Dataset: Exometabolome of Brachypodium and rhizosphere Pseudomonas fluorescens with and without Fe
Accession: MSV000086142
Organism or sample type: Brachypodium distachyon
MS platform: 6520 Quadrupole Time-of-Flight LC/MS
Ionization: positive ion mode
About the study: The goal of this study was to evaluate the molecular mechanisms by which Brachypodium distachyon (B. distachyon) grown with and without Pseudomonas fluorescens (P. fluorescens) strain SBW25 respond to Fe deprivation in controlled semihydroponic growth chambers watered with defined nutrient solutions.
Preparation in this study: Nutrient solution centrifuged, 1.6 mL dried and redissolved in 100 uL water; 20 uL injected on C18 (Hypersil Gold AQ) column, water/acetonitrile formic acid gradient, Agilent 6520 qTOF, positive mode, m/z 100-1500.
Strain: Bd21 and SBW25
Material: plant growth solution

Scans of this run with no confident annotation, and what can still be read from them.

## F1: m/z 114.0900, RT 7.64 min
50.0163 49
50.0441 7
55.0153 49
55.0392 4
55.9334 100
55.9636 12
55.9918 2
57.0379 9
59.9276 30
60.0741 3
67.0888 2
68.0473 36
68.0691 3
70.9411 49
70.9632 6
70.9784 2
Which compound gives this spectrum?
Precursor loses C2H6O to 68.0473. Ion formula probably C6H12NO+. A better scan would help confirm this. Much of the strong signal is not assigned to this ion.

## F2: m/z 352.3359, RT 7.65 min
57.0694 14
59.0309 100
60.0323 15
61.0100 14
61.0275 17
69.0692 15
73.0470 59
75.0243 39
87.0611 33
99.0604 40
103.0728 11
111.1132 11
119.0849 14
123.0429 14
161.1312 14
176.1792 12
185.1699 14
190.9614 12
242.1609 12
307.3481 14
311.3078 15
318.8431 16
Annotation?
By mass alone: 69.0692 C5H9+, 61.0275 C2H5O2+, 57.0694 C4H9+. No confident formula. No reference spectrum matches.

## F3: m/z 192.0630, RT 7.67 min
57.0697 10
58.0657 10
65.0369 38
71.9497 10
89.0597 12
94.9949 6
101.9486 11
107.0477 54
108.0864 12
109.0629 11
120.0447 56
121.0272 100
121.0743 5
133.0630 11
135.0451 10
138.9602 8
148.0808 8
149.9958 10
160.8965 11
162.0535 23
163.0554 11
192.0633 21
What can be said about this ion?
Precursor loses CH2O to 162.0535. Fragments: 162.0535 C9H8NO2+, 121.0272 C7H5O2+, 109.0629 C7H9O+, 107.0477 C7H7O+. Ion formula probably C10H10NO3+.
